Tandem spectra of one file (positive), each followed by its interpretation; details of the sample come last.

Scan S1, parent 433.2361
60.081;69 <C3H10N+> / 67.055;22 / 81.070;55 <C6H9+> / 84.081;22 / 85.029;423 <C4H5O2+> / 93.070;31
109.101;30 / 111.080;39 / 115.036;27 / 122.027;42 <C3H8NO2S+> / 123.117;42 <C9H15+> / 130.086;104 <C6H12NO2+>
133.101;37 / 139.075;60 <C8H11O2+> / 144.102;83 <C7H14NO2+> / 149.059;21 / 151.112;68 <C10H15O+> / 161.133;35
169.122;55 <C10H17O2+> / 175.148;24 / 203.143;48 <C14H19O+> / 221.154;99 <C14H21O2+> / 253.143;135 <C14H21O4+ (loss of C6H16N2O2S)> / 257.136;999 <C17H21S+ (loss of C3H16N2O6)>
258.139;70 / 298.200;25 / 433.236;341 <C20H37N2O6S+ (precursor)>
Annotation: Ion C20H37N2O6S+, likely [M+H]+ of C20H36N2O6S; structure open. This scan alone may not settle the call. (p = 0.86). Observed at 182 s.
Possible structures for C20H36N2O6S [M+H]+ (probability): CCCCCC=CC(CC(=O)OC(CC(=O)[O-])C[N+](C)(C)C)SCC(N)C(=O)O (in silico) (12%); CCCCCC=CC(CC(=O)OC(CCC(=O)[O-])[N+](C)(C)C)SCC(N)C(=O)O (in silico) (3%); none of these (85%)

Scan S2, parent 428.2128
55.055;79 <C4H7+> / 57.034;35 / 67.055;32 / 69.034;29 / 69.070;26 / 75.044;41 <C3H7O2+>
79.054;23 / 81.070;43 <C6H9+> / 83.086;80 <C6H11+> / 85.028;25 / 93.055;24 / 97.101;417 <C7H13+>
107.086;56 <C8H11+> / 125.096;959 <C8H13O+> / 126.099;28 / 141.018;29 / 143.107;786 <C8H15O2+> / 144.111;21
175.112;21 / 175.133;26 / 199.133;325 <C11H19O3+> / 217.144;580 <C11H21O4+> / 218.146;24 / 235.153;78
251.125;999 / 252.129;263 / 253.141;76 / 347.243;21
Annotation: Ion C17H34NO11+, likely [M+NH4]+ of C17H30O11; structure open. (p = 0.99). Observed at 183 s.

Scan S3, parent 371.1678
60.081;20 / 71.049;25 / 81.070;20 / 85.028;38 / 133.065;39 / 161.060;999 <C10H9O2+>
169.122;69 <C10H17O2+> / 179.070;441 <C10H11O3+ (loss of C6H17NaO5)> / 195.135;49 <C10H20NaO2+ (loss of C6H8O6)> / 199.021;29 / 371.166;22 <C16H28NaO8+ (precursor)>
Annotation: Ion C16H28NaO8+, likely [M+Na]+ of C16H28O8; structure open. This ion alone may not settle the call. (p = 0.80). Observed at 184 s.

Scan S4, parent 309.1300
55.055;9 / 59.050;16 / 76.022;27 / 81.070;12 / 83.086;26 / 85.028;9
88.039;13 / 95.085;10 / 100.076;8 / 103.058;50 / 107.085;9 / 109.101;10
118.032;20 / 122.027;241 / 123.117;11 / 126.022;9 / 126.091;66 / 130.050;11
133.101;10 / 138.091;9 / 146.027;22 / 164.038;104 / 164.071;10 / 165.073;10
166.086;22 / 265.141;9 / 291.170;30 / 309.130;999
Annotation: Best ion formula, uncertain: C14H22NaO6+. This ion alone may not settle the call. Observed at 184 s.

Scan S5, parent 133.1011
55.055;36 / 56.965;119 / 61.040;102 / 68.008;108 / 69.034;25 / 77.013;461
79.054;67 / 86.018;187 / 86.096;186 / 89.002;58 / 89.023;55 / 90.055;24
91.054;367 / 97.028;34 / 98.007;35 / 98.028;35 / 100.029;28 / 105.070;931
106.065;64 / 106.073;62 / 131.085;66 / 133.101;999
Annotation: Losses from the precursor: C2H4 to 105.070, C3H6 to 91.054. Fragments with one fitting formula: 131.085 C10H11+, 105.070 C8H9+, 91.054 C7H7+, 79.054 C6H7+. Often a marker: 91.054 (benzyl or tropylium); isomers are possible. Observed at 185 s.

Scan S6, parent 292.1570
71.049;254 <C4H7O+> / 81.070;153 <C6H9+> / 91.054;131 <C7H7+> / 93.070;107 <C7H9+ (loss of C6H17NO4S)> / 95.086;115 <C7H11+ (loss of C6H15NO4S)> / 107.086;144 <C8H11+ (loss of C5H15NO4S)>
109.101;222 <C8H13+ (loss of C5H13NO4S)> / 120.081;300 / 123.117;104 <C9H15+ (loss of C4H11NO4S)> / 130.050;153 / 130.065;297 / 133.101;961 <C10H13+ (loss of C3H13NO4S)>
145.052;123 / 151.112;706 <C10H15O+ (loss of C3H11NO3S)> / 153.128;162 <C10H17O+ (loss of C3H9NO3S)> / 160.076;999 <C10H10NO+ (loss of C3H16O3S)> / 161.096;225 <C11H13O+ (loss of C2H13NO3S)> / 169.122;170 <C10H17O2+ (loss of C3H9NO2S)>
179.107;480 <C11H15O2+ (loss of C2H11NO2S)> / 187.078;128 <C9H15O2S+ (loss of C4H11NO2)> / 193.122;111 <C12H17O2+ (loss of CH9NO2S)> / 197.117;198 <C11H17O3+ (loss of C2H9NOS)> / 211.132;183 <C12H19O3+ (loss of CH7NOS)> / 215.128;699 <C11H19O4+ (loss of C2H7NS)>
229.090;210 <C11H17O3S+ (loss of C2H9NO)> / 274.108;153 / 275.131;932 <C13H23O4S+ (loss of NH3)> / 292.157;261 <C13H26NO4S+ (precursor)>
Annotation: Best ion formula, uncertain: C13H26NO4S+. (p = 0.81). Observed at 185 s.

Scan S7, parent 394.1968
85.028;29 / 86.096;709 <C5H12N+> / 95.086;34 / 109.101;42 <C8H13+> / 120.081;699 <C8H10N+> / 121.101;38
123.117;88 <C9H15+> / 130.065;55 <C9H8N+> / 135.117;36 / 137.096;48 <C9H13O+> / 141.018;54 <C6H5O4+> / 147.117;47 <C11H15+>
155.106;31 / 155.118;88 <C8H15N2O+> / 165.091;70 <C10H13O2+> / 165.127;89 <C11H17O+> / 166.086;206 <C9H12NO2+> / 183.113;31
183.138;133 <C11H19O2+> / 184.097;62 <C9H14NO3+> / 189.102;38 / 201.124;999 <C9H17N2O3+ (loss of C10H11NO3)> / 202.127;37 / 218.081;64 <C12H12NO3+ (loss of C7H16N2O3)>
229.118;165 <C10H17N2O4+ (loss of C9H11NO2)> / 235.108;565 <C12H15N2O3+ (loss of C7H13NO3)> / 262.075;30 / 263.102;74 <C13H15N2O4+ (loss of C6H13NO2)>
Annotation: [M+H]+ of C19H27N3O6; a weak lead is Leu-Phe-Asp, CC(C)CC(N)C(=O)NC(Cc1ccccc1)C(=O)NC(CC(=O)O)C(=O)O or something close to it. (p = 0.52). Observed at 186 s.

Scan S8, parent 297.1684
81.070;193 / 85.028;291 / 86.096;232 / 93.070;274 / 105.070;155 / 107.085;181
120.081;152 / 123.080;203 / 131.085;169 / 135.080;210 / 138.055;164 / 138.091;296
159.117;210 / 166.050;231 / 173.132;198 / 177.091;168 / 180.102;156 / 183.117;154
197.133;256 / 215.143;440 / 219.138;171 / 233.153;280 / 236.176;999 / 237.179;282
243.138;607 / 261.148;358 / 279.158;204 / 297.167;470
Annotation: Losses from the precursor: H2O to 279.158, 2 H2O to 261.148, 3 H2O to 243.138, CH2O2 + H2O to 233.153. Fragments with one fitting formula: 173.132 C13H17+, 159.117 C12H15+, 138.091 C8H12NO+, 135.080 C9H11O+, 131.085 C10H11+, 123.080 C8H11O+, 120.081 C8H10N+, 107.085 C8H11+, 105.070 C8H9+, 93.070 C7H9+, 86.096 C5H12N+, 85.028 C4H5O2+, 81.070 C6H9+. Often a marker: 120.081 (phenylalanine immonium), 86.096 (leucine or isoleucine immonium); isomers are possible. Observed at 186 s.

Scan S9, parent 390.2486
60.081;167 / 69.070;82 <C5H9+> / 81.070;146 <C6H9+> / 85.029;509 <C4H5O2+> / 93.070;97 <C7H9+> / 95.086;208 <C7H11+>
99.080;191 <C6H11O+> / 107.049;409 <C7H7O+> / 107.086;258 <C8H11+> / 111.080;80 <C7H11O+> / 121.101;442 <C9H13+> / 125.096;85 <C8H13O+>
135.117;128 <C10H15+> / 147.117;279 <C11H15+> / 149.023;311 <C8H5O3+> / 149.096;121 <C10H13O+> / 157.101;79 <C12H13+> / 162.113;100 <C7H16NO3+>
165.127;79 <C11H17O+> / 175.112;106 <C12H15O+> / 177.164;999 <C13H21+> / 178.167;289 / 193.122;117 <C12H17O2+ (loss of C7H19NO5)> / 195.174;155 <C13H23O+ (loss of C6H13NO6)>
213.185;269 <C13H25O2+ (loss of C6H11NO5)> / 214.188;74 / 330.144;109 / 390.249;790 <C19H36NO7+ (precursor)>
Annotation: Best ion formula, uncertain: C19H36NO7+. (p = 0.56). Observed at 188 s.

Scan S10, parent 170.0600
115.054;115 <C9H7+ (loss of C2HNO)> / 142.065;107 <C10H8N+ (loss of CO)> / 170.060;999 <C11H8NO+ (precursor)>
Annotation: The ion is C11H8NO+. (p = 1.00). Observed at 188 s.
Possible structures (probability): 3-amino-2-naphthoic acid, Nc1cc2ccccc2cc1C(=O)O as [M+H-H2O]+ (13%); Indoleacrylic acid, O=C(O)C=Cc1c[nH]c2ccccc12 as [M+H-H2O]+ (4%); pyrrolo[1,2-a]indol-4-one, O=C1c2ccccc2-n2cccc21 as [M+H]+ (4%); 2H-indeno[1,2-c]pyrrol-4-one, O=C1c2ccccc2-c2c[nH]cc21 as [M+H]+ (3%); 1H-indeno[1,2-b]pyrrol-4-one, O=C1c2ccccc2-c2[nH]ccc21 as [M+H]+ (3%); none of these (73%)

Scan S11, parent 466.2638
71.049;330 <C4H7O+> / 81.070;415 <C6H9+> / 93.070;157 <C7H9+> / 95.049;156 <C6H7O+> / 95.085;203 <C7H11+> / 98.060;131
99.080;227 <C6H11O+> / 105.070;254 <C8H9+> / 107.086;291 <C8H11+> / 109.101;297 <C8H13+> / 119.085;169 <C9H11+> / 121.065;391 <C8H9O+>
121.101;296 <C9H13+> / 125.096;464 <C8H13O+> / 127.075;208 <C7H11O2+> / 127.112;454 <C8H15O+> / 133.101;999 <C10H13+> / 135.117;135 <C10H15+>
143.107;654 <C8H15O2+> / 145.101;397 <C11H13+> / 147.117;224 <C11H15+> / 151.112;579 <C10H15O+> / 155.107;214 <C9H15O2+> / 159.117;193 <C12H15+>
201.164;267 <C15H21+> / 219.175;390 <C15H23O+> / 237.149;130 <C14H21O3+> / 237.185;521 <C15H25O2+>
Annotation: Ion C21H40NO10+, likely [M+NH4]+ of C21H36O10; structure open. (p = 0.88). Observed at 188 s.

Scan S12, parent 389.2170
69.070;41 <C5H9+> / 81.070;78 <C6H9+> / 83.086;40 / 85.028;64 <C4H5O2+> / 85.065;20 / 93.070;41 <C7H9+>
95.086;159 <C7H11+> / 97.101;34 / 99.080;129 <C6H11O+> / 107.086;202 <C8H11+> / 109.101;44 <C8H13+> / 111.080;41 <C7H11O+>
121.101;375 <C9H13+> / 125.096;67 <C8H13O+> / 135.117;102 <C10H15+> / 137.132;45 <C10H17+> / 141.018;32 / 149.133;45 <C11H17+>
177.164;999 <C13H21+> / 178.167;66 / 195.174;137 <C13H23O+ (loss of C6H10O7)> / 213.185;164 <C13H25O2+ (loss of C6H8O6)>
Annotation: Ion C19H33O8+, likely [M+H]+ of C19H32O8; structure open. (p = 0.86). Observed at 190 s.

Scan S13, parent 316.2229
55.055;70 <C4H7+> / 67.055;39 / 81.070;67 <C6H9+> / 83.060;67 <C4H7N2+> / 84.045;238 <C4H6NO+> / 84.081;115 <C5H10N+>
93.070;50 <C7H9+> / 95.085;47 <C7H11+> / 97.101;127 <C7H13+> / 101.071;202 <C4H9N2O+> / 107.049;62 <C7H7O+> / 107.085;62 <C8H11+>
123.044;110 <C7H7O2+ (loss of C8H23N3O2)> / 123.117;46 <C9H15+ (loss of C6H15N3O4)> / 125.096;324 <C8H13O+ (loss of C7H17N3O3)> / 129.066;361 <C5H9N2O2+ (loss of C10H21NO2)> / 130.050;999 <C5H8NO3+ (loss of C10H22N2O)> / 142.123;120 <C8H16NO+ (loss of C7H14N2O3)>
147.076;430 <C5H11N2O3+ (loss of C10H19NO)> / 149.060;141 <C9H9O2+ (loss of C6H21N3O2)> / 150.063;42 / 194.117;42 / 243.139;39 / 245.153;42
253.157;41 / 254.139;97 / 271.165;340 <C13H23N2O4+ (loss of C2H7N)> / 316.218;47
Annotation: Ion C15H30N3O4+, likely [M+NH4]+ of C15H26N2O4; structure open. Likely class: Carboxylic acids and derivatives. (p = 0.75). Observed at 190 s.

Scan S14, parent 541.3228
83.061;50 <C4H7N2+> / 84.044;207 <C4H6NO+> / 84.081;96 <C5H10N+> / 85.029;52 <C4H5O2+> / 97.101;109 <C7H13+> / 101.071;223 <C4H9N2O+>
102.091;145 <C5H12NO+> / 125.096;304 <C8H13O+> / 129.066;308 <C5H9N2O2+> / 130.050;999 <C5H8NO3+> / 132.012;100 / 137.060;199 <C8H9O2+>
139.075;43 <C8H11O2+> / 141.018;65 <C6H5O4+> / 142.123;58 <C8H16NO+> / 147.076;388 <C5H11N2O3+> / 168.048;173 / 170.060;312 <C11H8NO+>
179.106;106 <C11H15O2+> / 253.196;49 <C19H25+> / 254.139;125 <C13H20NO4+> / 271.165;528 <C13H23N2O4+> / 271.206;176 <C19H27O+> / 297.089;40
301.216;62 <C20H29O2+> / 348.217;129 <C20H30NO4+ (loss of C6H15N3O4)> / 348.255;50 / 366.265;44 <C21H36NO4+ (loss of C5H9N3O4)>
Annotation: Best ion formula, uncertain: C26H45N4O8+. (p = 0.85). Observed at 191 s.

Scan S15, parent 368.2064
57.034;25 / 60.081;238 <C3H10N+> / 85.029;999 <C4H5O2+> / 91.054;84 <C7H7+> / 95.049;41 <C6H7O+> / 105.070;147 <C8H9+>
107.049;111 <C7H7O+> / 114.066;129 / 117.070;28 / 119.086;364 <C9H11+> / 121.065;35 / 129.070;45 <C10H9+>
133.101;83 <C10H13+> / 143.086;66 <C11H11+> / 144.102;80 <C7H14NO2+> / 145.065;45 <C10H9O+> / 147.080;202 <C10H11O+> / 157.050;41 <C7H9O4+>
161.096;214 <C11H13O+> / 165.091;49 <C10H13O2+> / 171.080;72 <C12H11O+ (loss of C7H19NO5)> / 179.107;27 / 189.091;221 <C12H13O2+ (loss of C7H17NO4)> / 193.120;100
207.101;52 <C12H15O3+ (loss of C7H15NO3)> / 249.112;34 / 291.123;36 / 368.207;984 <C19H30NO6+ (precursor)>
Annotation: Tentatively the lipid CAR 12:4;O2 (C19H29NO6, [M+H]+). (p = 0.51). Observed at 191 s.

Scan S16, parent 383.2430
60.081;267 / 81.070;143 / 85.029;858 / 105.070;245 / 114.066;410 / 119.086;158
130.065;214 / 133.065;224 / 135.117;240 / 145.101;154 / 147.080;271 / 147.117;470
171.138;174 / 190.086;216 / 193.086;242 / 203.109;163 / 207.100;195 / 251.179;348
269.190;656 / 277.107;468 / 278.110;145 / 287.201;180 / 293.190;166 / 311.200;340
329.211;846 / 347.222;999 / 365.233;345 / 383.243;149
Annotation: Losses from the precursor: H2O to 365.233, 2 H2O to 347.222, 3 H2O to 329.211. Fragments with one fitting formula: 171.138 C10H19O2+, 147.117 C11H15+, 145.101 C11H13+, 135.117 C10H15+, 130.065 C9H8N+, 119.086 C9H11+, 114.066 C4H8N3O+, 105.070 C8H9+, 85.029 C4H5O2+, 81.070 C6H9+, 60.081 C3H10N+. Often a marker: 130.065 (indole methylene), 85.029 (the acylcarnitine marker); isomers are possible. Observed at 191 s.

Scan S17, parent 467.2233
67.055;55 <C5H7+> / 69.070;49 <C5H9+> / 71.086;48 <C5H11+> / 79.054;63 <C6H7+> / 81.070;91 <C6H9+> / 93.070;147 <C7H9+>
95.085;44 <C7H11+> / 99.080;98 <C6H11O+> / 107.086;86 <C8H11+> / 111.044;52 <C6H7O2+> / 113.096;68 <C7H13O+> / 121.065;50 <C8H9O+>
121.101;80 <C9H13+> / 135.080;47 <C9H11O+> / 135.117;93 <C10H15+> / 139.075;37 / 149.133;999 <C11H17+> / 150.136;52
159.117;59 <C12H15+> / 165.091;184 <C10H13O2+> / 167.143;113 <C11H19O+> / 177.127;187 <C12H17O+> / 195.138;316 <C12H19O2+> / 213.149;272 <C12H21O3+>
219.138;56 <C14H19O2+> / 231.159;165 <C12H23O4+> / 237.149;42 <C14H21O3+> / 255.159;41 <C14H23O4+>
Annotation: Best ion formula, uncertain: C19H35N2O11+. (p = 0.77). Observed at 198 s.

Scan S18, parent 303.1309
61.040;31 / 81.070;33 <C6H9+> / 84.044;74 <C4H6NO+> / 88.039;67 <C3H6NO2+> / 93.070;37 <C7H9+> / 95.086;32 <C7H11+>
107.086;26 <C8H11+ (loss of C6H9N2NaO4)> / 119.085;34 <C9H11+ (loss of C5H9N2NaO4)> / 130.050;229 <C5H8NO3+ (loss of C9H12NNaO)> / 133.101;33 <C10H13+ (loss of C4H7N2NaO4)> / 155.053;65 / 161.096;31 <C11H13O+ (loss of C3H7N2NaO3)>
161.133;24 <C12H17+ (loss of C2H3N2NaO4)> / 165.091;26 <C10H13O2+ (loss of C4H7N2NaO2)> / 173.063;33 / 180.102;38 <C10H14NO2+ (loss of C4H6NNaO2)> / 183.102;72 <C10H15O3+ (loss of C4H5N2NaO)> / 200.074;45
203.143;33 / 215.116;223 <C11H16N2NaO+ (loss of C3H4O3)> / 216.100;65 <C11H15NNaO2+ (loss of C3H5NO2)> / 221.154;33 / 242.084;109 / 243.088;26
257.128;26 / 261.121;40 <C12H18N2NaO3+ (loss of C2H2O)> / 285.184;44 / 303.131;999 <C14H20N2NaO4+ (precursor)>
Annotation: Best ion formula, uncertain: C14H20N2NaO4+. This ion alone may not settle the call. (p = 0.85). Observed at 199 s.

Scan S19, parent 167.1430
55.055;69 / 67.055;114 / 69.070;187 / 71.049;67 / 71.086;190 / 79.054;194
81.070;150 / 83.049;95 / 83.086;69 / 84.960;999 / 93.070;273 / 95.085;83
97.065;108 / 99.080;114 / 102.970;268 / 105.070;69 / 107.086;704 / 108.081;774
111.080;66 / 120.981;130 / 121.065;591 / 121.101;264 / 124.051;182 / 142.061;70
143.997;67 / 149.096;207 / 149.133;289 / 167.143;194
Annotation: The ion is C11H19O+. Observed at 199 s.

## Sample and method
Organism or sample type: Homo sapiens
Mass spectrometer: Q Exactive
Study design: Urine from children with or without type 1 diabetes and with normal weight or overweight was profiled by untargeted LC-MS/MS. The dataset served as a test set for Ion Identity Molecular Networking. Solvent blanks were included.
Method: C18 RP-UHPLC, positive mode, Q Exactive
Material: urine
Study: IIN - Seed Urine Data
Keywords: Urine, Diabetes, Human
MassIVE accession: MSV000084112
